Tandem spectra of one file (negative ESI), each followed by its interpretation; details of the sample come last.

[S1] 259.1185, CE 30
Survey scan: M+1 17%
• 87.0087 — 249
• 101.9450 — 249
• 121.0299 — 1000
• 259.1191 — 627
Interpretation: Tentative composition C12H19O6-. Retention time: 23.1 min.
Peak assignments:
87.0087: C3H3O3-
121.0299: C7H5O2-
259.1191: C12H19O6- (precursor)

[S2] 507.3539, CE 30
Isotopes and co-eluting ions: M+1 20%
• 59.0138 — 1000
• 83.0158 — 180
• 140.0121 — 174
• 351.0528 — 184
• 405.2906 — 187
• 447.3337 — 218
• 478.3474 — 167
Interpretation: Losses from the precursor: C2H4O2 to 447.3337. Tentative formulas, best first: C26H51O9- (41% of fragment height). Retention time: 23.1 min.

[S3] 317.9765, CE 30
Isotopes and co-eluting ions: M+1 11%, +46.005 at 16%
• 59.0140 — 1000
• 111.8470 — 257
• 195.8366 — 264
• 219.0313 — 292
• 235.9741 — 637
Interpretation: Reads as salt cluster ion (C6H11NO8PNaK-). This scan alone may not settle the call. Retention time: 23.1 min.

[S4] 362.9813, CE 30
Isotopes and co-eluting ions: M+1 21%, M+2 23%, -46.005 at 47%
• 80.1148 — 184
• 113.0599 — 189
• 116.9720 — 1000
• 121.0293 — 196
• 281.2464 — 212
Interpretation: Reads as salt cluster ion (C8H12O8ClNa4-). This scan alone may not settle the call. Retention time: 23.1 min.

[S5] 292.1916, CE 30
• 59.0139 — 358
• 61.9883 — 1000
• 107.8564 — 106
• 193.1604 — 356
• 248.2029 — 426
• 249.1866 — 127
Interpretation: Tentative composition C17H26NO3-. Another ion of the same compound would help confirm this. The spectrum may be mixed. Retention time: 23.1 min.
Peak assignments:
59.0139: C2H3O2-
193.1604: C13H21O-
248.2029: C16H26NO-
249.1866: C16H25O2-

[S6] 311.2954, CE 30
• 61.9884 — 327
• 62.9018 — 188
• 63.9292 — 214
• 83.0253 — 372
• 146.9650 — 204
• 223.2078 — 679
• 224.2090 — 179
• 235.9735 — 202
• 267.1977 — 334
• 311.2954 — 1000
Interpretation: Tentative composition C20H39O2-. The spectrum may be mixed. Retention time: 23.1 min.

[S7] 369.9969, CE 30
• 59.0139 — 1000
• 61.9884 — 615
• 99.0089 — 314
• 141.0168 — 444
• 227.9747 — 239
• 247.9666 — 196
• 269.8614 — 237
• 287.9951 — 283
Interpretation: Reads as magnesium adduct ion (MgC16H9NO6Cl-). The spectrum may be mixed. Retention time: 23.1 min.

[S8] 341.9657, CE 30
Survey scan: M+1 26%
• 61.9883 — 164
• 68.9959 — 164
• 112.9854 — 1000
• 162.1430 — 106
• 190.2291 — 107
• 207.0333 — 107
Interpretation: Reads as inorganic or metal-containing ion. This scan alone may not settle the call. Retention time: 23.1 min.

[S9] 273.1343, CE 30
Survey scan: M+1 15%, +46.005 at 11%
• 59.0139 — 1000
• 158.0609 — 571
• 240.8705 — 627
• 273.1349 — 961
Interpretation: Tentative composition C13H21O6-. Retention time: 23.1 min.

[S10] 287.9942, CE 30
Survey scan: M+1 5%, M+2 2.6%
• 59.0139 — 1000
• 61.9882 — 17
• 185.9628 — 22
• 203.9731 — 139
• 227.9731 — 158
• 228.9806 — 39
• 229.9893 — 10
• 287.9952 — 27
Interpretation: Losses from the precursor: C2H4O2 to 227.9731. Tentative formulas, best first: C8H8N3O5P2- (100% of fragment height); C6H11NO8PS- (92% of fragment height). If right, neutral C8H9N3O5P2, [M-H]-. Under C8H8N3O5P2-: assigned ions: 227.9731 C6H4N3O3P2-, 203.9731 C4H4N3O3P2-, 59.0139 C2H3O2-. Retention time: 23.1 min.

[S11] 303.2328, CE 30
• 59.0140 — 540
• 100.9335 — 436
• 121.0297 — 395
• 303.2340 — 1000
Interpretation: Tentative composition C20H31O2-. The spectrum may be mixed. Retention time: 23.1 min.
Peak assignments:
59.0140: C2H3O2-
121.0297: C7H5O2-
303.2340: C20H31O2- (precursor)

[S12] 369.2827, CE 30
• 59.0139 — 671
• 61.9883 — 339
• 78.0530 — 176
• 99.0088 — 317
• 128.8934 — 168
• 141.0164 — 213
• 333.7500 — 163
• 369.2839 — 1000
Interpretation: Not annotated. The spectrum may be mixed. Retention time: 23.1 min.

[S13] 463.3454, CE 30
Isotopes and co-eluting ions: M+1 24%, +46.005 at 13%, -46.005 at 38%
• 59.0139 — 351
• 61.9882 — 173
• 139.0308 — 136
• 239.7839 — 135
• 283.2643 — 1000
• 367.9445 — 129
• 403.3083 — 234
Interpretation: Tentative formulas, best first: C25H51O5S- (44% of fragment height); C27H48N2O2P- (44% of fragment height). Retention time: 23.1 min.

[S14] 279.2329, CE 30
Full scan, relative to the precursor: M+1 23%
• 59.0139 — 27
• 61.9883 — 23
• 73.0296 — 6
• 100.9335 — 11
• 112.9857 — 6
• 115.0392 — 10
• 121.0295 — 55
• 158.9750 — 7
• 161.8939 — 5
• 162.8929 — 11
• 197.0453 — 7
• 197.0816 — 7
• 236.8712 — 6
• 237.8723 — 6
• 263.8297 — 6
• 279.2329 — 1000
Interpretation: The ion is C18H31O2-. Retention time: 23.1 min.

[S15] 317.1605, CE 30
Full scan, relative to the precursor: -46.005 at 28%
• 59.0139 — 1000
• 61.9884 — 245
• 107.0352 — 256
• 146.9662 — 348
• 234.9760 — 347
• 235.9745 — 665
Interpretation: Tentative composition C15H25O7-. This scan alone may not settle the call. Much of the strong signal is not assigned to this ion. Retention time: 23.1 min.

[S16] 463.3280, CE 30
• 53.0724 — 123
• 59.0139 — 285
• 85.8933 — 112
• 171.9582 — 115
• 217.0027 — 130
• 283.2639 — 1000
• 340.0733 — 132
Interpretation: Tentative composition C24H47O8-. Another ion of the same compound would help confirm this. The spectrum may be mixed. Retention time: 23.1 min.
Peak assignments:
59.0139: C2H3O2-
283.2639: C18H35O2-

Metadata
Sample origin: Caenorhabditis elegans
MS platform: Thermo Orbitrap ID-X Tribrid
Study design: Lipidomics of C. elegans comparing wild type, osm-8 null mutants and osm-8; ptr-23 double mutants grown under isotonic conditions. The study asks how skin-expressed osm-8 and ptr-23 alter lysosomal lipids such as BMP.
Material: whole worms (day 1 adults)
Genotype: osm-8(dr170) mutant
Method: negative mode lipidomics, C18
Medium: NGM plates with OP50, 51 mM NaCl
Time: day 1 adult
Title: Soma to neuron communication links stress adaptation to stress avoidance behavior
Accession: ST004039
